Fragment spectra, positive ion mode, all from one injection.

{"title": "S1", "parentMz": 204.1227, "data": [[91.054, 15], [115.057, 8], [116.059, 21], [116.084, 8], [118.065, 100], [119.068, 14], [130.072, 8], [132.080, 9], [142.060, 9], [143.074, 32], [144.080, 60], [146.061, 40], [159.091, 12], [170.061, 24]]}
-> Ion formula probably C9H18NO4+. The call may need more than this one scan. Some main peaks are unassigned, so the spectrum may be mixed. It comes off at 50 s.

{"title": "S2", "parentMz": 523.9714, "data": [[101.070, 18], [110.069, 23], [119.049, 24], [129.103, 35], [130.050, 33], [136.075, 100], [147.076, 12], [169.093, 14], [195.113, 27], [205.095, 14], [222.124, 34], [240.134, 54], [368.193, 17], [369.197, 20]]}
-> Low-mass fragments fit 147.076 C5H11N2O3+, 130.050 C5H8NO3+, 101.070 C4H9N2O+. No formula scored well. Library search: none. It comes off at 163 s.

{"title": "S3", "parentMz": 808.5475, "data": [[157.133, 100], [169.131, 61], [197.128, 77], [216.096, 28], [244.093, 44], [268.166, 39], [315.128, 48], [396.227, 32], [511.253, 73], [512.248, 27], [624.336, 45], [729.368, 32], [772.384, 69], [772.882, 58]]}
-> No formula scored well. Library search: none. It comes off at 197 s.

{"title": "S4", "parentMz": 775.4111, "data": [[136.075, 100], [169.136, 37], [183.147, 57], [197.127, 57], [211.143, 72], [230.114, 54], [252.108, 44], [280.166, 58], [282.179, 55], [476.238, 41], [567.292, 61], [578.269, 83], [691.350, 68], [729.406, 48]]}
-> Losses from the precursor: CH2O2 to 729.406. No formula scored well. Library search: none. It comes off at 208 s.

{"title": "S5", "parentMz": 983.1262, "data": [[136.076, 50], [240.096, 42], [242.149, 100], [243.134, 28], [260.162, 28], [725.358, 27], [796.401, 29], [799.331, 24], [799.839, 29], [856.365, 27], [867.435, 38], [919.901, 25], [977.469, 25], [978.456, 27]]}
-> Low-mass fragments fit 136.076 C8H10NO+. Often a marker: 136.076 (tyrosine immonium); isomers are possible. No formula scored well. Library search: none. It comes off at 215 s.

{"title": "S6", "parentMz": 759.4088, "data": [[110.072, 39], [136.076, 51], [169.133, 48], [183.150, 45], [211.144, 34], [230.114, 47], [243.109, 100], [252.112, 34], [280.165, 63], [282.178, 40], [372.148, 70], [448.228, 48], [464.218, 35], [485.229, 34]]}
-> Low-mass fragments fit 136.076 C8H10NO+. Often a marker: 136.076 (tyrosine immonium); isomers are possible. No formula scored well. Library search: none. It comes off at 233 s.

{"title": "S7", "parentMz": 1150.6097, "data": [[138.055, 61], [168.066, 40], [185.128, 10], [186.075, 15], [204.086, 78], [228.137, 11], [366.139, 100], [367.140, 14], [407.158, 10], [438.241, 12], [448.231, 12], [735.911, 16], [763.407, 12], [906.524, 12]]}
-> Low-mass fragments fit 168.066 C8H10NO3+. No formula scored well. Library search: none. It comes off at 254 s.

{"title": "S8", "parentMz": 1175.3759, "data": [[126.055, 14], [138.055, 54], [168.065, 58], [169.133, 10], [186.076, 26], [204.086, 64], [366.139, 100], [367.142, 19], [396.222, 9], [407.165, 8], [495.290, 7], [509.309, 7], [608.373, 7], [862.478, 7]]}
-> Low-mass fragments fit 138.055 C7H8NO2+, 126.055 C6H8NO2+. No formula scored well. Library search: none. It comes off at 259 s.

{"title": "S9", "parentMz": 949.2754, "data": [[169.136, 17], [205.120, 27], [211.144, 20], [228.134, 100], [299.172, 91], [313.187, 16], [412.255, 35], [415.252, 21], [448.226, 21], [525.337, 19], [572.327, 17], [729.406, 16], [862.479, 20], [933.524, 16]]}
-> No formula scored well. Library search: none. It comes off at 261 s.

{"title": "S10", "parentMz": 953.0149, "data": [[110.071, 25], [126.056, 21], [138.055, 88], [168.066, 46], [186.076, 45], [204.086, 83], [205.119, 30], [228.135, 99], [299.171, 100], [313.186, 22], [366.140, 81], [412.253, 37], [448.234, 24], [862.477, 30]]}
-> Low-mass fragments fit 168.066 C8H10NO3+, 138.055 C7H8NO2+, 126.056 C6H8NO2+, 110.071 C5H8N3+. Often a marker: 110.071 (histidine immonium); isomers are possible. No formula scored well. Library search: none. It comes off at 261 s.

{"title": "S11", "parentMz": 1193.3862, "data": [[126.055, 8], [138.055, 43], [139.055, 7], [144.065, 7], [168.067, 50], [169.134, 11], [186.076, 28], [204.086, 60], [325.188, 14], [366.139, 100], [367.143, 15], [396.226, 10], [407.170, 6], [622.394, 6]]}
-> Low-mass fragments fit 169.134 C9H17N2O+, 168.067 C8H10NO3+, 144.065 C6H10NO3+, 139.055 C11H7+. No formula scored well. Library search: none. It comes off at 263 s.

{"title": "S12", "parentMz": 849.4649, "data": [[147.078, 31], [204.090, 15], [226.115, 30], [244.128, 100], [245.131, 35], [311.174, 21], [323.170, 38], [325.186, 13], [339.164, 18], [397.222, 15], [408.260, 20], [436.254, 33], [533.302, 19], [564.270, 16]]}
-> No formula scored well. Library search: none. It comes off at 265 s.

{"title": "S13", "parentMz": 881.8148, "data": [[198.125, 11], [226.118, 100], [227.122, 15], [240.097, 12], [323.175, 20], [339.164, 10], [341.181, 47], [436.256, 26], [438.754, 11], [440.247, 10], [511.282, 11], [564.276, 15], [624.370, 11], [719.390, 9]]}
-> No formula scored well. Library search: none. It comes off at 266 s.

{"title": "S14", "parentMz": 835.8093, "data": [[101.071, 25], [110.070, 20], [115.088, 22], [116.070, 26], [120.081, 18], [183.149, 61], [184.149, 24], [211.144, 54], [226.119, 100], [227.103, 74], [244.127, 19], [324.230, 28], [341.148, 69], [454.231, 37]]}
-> Low-mass fragments fit 120.081 C8H10N+, 101.071 C4H9N2O+. Often a marker: 120.081 (phenylalanine immonium); isomers are possible. No formula scored well. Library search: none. It comes off at 279 s.

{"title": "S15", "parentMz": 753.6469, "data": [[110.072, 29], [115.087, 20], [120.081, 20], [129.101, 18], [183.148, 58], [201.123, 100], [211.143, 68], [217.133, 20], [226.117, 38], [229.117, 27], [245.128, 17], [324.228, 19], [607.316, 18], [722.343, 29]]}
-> Low-mass fragments fit 120.081 C8H10N+, 115.087 C5H11N2O+. Often a marker: 120.081 (phenylalanine immonium); isomers are possible. No formula scored well. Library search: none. It comes off at 285 s.

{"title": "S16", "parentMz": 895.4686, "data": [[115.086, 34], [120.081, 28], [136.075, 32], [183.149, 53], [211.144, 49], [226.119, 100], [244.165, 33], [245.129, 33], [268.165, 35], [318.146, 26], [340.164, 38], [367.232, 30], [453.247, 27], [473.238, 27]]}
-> Low-mass fragments fit 120.081 C8H10N+, 115.086 C5H11N2O+. Often a marker: 120.081 (phenylalanine immonium); isomers are possible. No formula scored well. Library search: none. It comes off at 290 s.

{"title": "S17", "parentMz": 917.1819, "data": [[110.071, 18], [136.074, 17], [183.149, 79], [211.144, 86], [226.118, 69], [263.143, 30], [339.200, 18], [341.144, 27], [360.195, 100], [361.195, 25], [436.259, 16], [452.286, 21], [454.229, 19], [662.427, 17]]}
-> Low-mass fragments fit 110.071 C5H8N3+. Often a marker: 110.071 (histidine immonium); isomers are possible. No formula scored well. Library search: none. It comes off at 294 s.

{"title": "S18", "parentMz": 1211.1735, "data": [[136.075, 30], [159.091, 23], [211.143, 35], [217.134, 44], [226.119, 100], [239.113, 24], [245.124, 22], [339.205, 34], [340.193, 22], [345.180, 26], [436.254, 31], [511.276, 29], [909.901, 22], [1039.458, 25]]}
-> Low-mass fragments fit 159.091 C10H11N2+. Often a marker: 159.091 (tryptophan immonium); isomers are possible. No formula scored well. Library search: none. It comes off at 297 s.

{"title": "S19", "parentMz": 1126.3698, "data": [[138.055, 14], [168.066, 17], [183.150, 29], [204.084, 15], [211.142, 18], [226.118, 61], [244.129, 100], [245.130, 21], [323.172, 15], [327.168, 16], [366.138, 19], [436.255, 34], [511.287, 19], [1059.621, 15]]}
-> Low-mass fragments fit 168.066 C8H10NO3+, 138.055 C7H8NO2+. No formula scored well. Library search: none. It comes off at 298 s.

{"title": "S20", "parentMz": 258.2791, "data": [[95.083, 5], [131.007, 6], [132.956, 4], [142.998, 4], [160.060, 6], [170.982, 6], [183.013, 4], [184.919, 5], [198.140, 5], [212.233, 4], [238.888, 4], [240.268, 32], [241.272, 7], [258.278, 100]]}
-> Ion formula C16H36NO+; adduct and structure open. It comes off at 386 s.

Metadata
Organism or sample type: Homo sapiens
Mass spectrometer: maXis
Study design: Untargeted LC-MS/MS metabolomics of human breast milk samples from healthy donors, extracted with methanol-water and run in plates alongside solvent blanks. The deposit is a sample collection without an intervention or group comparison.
Extract: methanol-water (4:1)
Method: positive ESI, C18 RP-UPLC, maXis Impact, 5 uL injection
Material: breast milk
Clinical group: healthy
